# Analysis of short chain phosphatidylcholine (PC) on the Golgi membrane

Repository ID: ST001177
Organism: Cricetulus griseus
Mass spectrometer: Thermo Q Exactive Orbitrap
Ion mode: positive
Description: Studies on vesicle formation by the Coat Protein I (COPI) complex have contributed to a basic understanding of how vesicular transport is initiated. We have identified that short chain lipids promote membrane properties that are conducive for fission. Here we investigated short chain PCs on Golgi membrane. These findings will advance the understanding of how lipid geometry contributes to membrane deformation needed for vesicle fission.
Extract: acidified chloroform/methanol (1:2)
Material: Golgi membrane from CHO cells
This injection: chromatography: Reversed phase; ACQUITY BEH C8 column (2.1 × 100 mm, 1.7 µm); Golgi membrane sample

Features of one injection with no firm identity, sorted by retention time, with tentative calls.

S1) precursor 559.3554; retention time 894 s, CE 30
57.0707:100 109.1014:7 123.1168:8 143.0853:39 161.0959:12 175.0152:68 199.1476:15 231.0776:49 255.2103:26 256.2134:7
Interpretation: Low-mass fragments fit 143.0853 C11H11+, 109.1014 C8H13+.

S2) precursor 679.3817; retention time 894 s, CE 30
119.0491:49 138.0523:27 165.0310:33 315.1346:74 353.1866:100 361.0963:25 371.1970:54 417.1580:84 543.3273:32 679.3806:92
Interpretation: Unknown.

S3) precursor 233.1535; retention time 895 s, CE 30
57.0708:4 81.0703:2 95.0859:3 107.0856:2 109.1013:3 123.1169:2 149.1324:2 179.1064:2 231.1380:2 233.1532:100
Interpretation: C15H21O2+; most likely C15H20O2 as [M+H]+. No structure assigned.
Assigned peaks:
  57.0708 C4H9+
  81.0703 C6H9+
  95.0859 C7H11+
  107.0856 C8H11+
  109.1013 C8H13+
  149.1324 C11H17+ (loss of C4H4O2)
  179.1064 C11H15O2+ (loss of C4H6)
  233.1532 C15H21O2+ (precursor)
Structure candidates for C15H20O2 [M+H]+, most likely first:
  C=C1C(=O)OC2CC3(C)CCCC(=C)C3CC12 0.46
  something else 0.54

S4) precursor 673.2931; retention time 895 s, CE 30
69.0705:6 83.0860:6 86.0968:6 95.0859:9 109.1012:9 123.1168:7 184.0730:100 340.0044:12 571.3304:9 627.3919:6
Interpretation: Low-mass fragments fit 109.1012 C8H13+, 95.0859 C7H11+, 86.0968 C5H12N+, 83.0860 C6H11+, 69.0705 C5H9+. Ranked ion formulas (unconfirmed): C29H45N4O14+ 0.16.

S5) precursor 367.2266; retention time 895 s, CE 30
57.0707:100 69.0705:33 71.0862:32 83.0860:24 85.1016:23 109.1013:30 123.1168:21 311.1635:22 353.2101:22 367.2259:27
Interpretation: C24H31O3+; most likely C24H30O3 as [M+H]+. No structure assigned.
Assigned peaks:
  57.0707 C4H9+
  69.0705 C5H9+
  71.0862 C5H11+
  83.0860 C6H11+
  85.1016 C6H13+
  109.1013 C8H13+
  367.2259 C24H31O3+ (precursor)

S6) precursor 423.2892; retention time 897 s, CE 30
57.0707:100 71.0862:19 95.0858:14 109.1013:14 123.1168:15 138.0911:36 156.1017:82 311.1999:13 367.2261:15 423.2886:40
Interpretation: Tentative composition C28H39O3+. A better scan would help confirm this.
Assigned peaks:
  57.0707 C4H9+
  71.0862 C5H11+
  95.0858 C7H11+
  109.1013 C8H13+
  367.2261 C24H31O3+ (loss of C4H8)
  423.2886 C28H39O3+ (precursor)

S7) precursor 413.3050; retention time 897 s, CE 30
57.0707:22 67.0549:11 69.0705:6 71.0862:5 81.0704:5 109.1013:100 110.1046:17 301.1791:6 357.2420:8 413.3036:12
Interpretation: Tentative composition C27H41O3+. This spectrum alone may not be enough to confirm it.
Assigned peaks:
  57.0707 C4H9+
  67.0549 C5H7+
  69.0705 C5H9+
  71.0862 C5H11+
  81.0704 C6H9+
  109.1013 C8H13+
  357.2420 C23H33O3+ (loss of C4H8)
  413.3036 C27H41O3+ (precursor)

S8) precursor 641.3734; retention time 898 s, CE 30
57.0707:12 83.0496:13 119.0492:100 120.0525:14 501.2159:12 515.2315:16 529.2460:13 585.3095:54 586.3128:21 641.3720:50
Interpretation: Low-mass fragments fit 83.0496 C5H7O+.

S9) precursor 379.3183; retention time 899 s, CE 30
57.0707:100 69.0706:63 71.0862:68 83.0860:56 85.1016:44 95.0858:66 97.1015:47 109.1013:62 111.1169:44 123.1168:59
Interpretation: Low-mass fragments fit 111.1169 C8H15+, 109.1013 C8H13+, 97.1015 C7H13+, 95.0858 C7H11+, 85.1016 C6H13+, 83.0860 C6H11+, 71.0862 C5H11+, 69.0706 C5H9+. The spectrum may be mixed.

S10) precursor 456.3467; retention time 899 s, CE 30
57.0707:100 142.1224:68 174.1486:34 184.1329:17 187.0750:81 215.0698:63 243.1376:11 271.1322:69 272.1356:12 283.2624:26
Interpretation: Tentative composition C29H46NO3+. The spectrum may be mixed.
Assigned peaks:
  57.0707 C4H9+
  174.1486 C9H20NO2+
  184.1329 C10H18NO2+
  187.0750 C12H11O2+
  215.0698 C13H11O3+
  243.1376 C16H19O2+

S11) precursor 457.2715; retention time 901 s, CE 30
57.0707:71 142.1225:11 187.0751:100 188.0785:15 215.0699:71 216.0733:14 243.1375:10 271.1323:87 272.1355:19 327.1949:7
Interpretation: Composition C26H42KO4+; not identified further. Another ion of the same compound would help confirm this. The spectrum may be mixed.

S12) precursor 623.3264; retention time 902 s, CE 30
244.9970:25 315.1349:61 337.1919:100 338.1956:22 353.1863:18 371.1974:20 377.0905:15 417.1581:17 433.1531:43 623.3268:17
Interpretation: Not annotated.

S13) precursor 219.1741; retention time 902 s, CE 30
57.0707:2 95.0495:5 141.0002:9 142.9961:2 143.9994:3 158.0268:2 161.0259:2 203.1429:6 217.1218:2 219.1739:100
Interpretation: Tentative composition C15H23O+.

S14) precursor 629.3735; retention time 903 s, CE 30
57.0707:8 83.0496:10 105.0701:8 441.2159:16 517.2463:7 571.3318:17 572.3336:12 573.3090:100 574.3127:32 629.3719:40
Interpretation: Low-mass fragments fit 105.0701 C8H9+, 83.0496 C5H7O+.

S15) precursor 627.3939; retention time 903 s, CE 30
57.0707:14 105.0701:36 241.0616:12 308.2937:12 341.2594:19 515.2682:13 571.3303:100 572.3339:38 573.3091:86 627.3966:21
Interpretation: Low-mass fragments fit 105.0701 C8H9+.

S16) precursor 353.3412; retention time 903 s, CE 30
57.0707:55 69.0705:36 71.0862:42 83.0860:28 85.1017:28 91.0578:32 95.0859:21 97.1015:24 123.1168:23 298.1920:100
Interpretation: Composition C23H45O2+; not identified further.
Assigned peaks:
  57.0707 C4H9+
  69.0705 C5H9+
  71.0862 C5H11+
  83.0860 C6H11+
  85.1017 C6H13+
  95.0859 C7H11+
  97.1015 C7H13+

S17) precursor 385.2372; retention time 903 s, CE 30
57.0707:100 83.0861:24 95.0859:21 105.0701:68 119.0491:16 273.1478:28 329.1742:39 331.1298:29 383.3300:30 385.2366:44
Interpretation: Tentative composition C24H33O4+.
Assigned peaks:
  57.0707 C4H9+
  83.0861 C6H11+
  95.0859 C7H11+
  105.0701 C8H9+
  119.0491 C8H7O+
  329.1742 C20H25O4+ (loss of C4H8)
  385.2366 C24H33O4+ (precursor)

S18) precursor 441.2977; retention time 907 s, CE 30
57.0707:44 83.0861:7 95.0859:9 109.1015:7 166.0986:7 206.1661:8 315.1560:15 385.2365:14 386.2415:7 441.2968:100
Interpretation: Neutral losses: C4H8 to 385.2365. Low-mass fragments fit 109.1015 C8H13+, 95.0859 C7H11+, 83.0861 C6H11+.

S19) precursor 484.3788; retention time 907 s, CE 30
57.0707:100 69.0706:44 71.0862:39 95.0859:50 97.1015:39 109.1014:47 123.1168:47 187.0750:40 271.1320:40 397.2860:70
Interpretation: Tentative composition C31H50NO3+.
Assigned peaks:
  57.0707 C4H9+
  69.0706 C5H9+
  71.0862 C5H11+
  95.0859 C7H11+
  97.1015 C7H13+
  109.1014 C8H13+
  187.0750 C12H11O2+
Structure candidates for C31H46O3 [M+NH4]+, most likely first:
  Phytonadione epoxide, (E,2S,3R)-, CC(=CCC12OC1(C)C(=O)c1ccccc1C2=O)CCCC(C)CCCC(C)CCCC(C)C 0.21
  something else 0.79

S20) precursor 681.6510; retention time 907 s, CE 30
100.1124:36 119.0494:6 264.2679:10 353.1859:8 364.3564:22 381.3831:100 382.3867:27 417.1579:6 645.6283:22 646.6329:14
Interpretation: Composition C42H85N2O4+; not identified further.

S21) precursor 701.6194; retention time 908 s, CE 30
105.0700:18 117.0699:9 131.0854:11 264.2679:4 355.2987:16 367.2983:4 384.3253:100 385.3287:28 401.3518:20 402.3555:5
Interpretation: Low-mass fragments fit 131.0854 C10H11+, 117.0699 C9H9+, 105.0700 C8H9+.

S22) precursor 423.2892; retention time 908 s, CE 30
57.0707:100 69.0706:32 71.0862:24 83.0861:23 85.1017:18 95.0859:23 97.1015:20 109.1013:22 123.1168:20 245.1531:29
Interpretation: Tentative composition C28H39O3+. The spectrum may be mixed.
Assigned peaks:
  57.0707 C4H9+
  69.0706 C5H9+
  71.0862 C5H11+
  83.0861 C6H11+
  85.1017 C6H13+
  95.0859 C7H11+
  97.1015 C7H13+
  109.1013 C8H13+
  245.1531 C16H21O2+

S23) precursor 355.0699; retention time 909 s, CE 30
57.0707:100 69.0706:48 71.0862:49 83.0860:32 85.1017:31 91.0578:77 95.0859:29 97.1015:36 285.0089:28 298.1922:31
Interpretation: Low-mass fragments fit 97.1015 C7H13+, 95.0859 C7H11+, 85.1017 C6H13+, 83.0860 C6H11+, 71.0862 C5H11+, 69.0706 C5H9+. The spectrum may be mixed.

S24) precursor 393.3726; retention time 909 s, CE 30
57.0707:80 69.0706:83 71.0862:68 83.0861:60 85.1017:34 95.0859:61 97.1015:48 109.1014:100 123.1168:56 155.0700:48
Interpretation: Low-mass fragments fit 109.1014 C8H13+, 97.1015 C7H13+, 95.0859 C7H11+, 85.1017 C6H13+, 83.0861 C6H11+, 71.0862 C5H11+, 69.0706 C5H9+. The spectrum may be mixed.

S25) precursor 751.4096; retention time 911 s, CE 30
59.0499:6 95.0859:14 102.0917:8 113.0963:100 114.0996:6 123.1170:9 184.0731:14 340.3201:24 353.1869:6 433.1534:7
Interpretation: Low-mass fragments fit 113.0963 C7H13O+, 102.0917 C5H12NO+, 95.0859 C7H11+.

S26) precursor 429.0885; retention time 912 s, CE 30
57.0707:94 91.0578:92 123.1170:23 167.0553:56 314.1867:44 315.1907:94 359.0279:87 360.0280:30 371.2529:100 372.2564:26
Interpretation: Likely metal adduct ion.

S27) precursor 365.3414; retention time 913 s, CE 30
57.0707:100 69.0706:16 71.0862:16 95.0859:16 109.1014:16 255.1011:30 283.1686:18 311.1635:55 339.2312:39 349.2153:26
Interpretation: C24H45O2+; most likely C24H44O2 as [M+H]+. No structure assigned.
Assigned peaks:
  57.0707 C4H9+
  69.0706 C5H9+
  71.0862 C5H11+
  95.0859 C7H11+
  109.1014 C8H13+

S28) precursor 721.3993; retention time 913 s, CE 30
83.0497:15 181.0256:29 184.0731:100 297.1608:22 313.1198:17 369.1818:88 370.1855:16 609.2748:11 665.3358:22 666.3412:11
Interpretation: Low-mass fragments fit 83.0497 C5H7O+.

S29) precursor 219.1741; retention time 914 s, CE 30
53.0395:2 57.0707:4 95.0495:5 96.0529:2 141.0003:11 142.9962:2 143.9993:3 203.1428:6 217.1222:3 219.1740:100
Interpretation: Tentative composition C15H23O+.

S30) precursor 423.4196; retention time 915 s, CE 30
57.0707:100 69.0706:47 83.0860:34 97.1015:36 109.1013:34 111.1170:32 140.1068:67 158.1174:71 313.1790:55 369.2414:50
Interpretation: Tentative composition C28H55O2+. The spectrum may be mixed.
Assigned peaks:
  57.0707 C4H9+
  69.0706 C5H9+
  83.0860 C6H11+
  97.1015 C7H13+
  109.1013 C8H13+
  111.1170 C8H15+
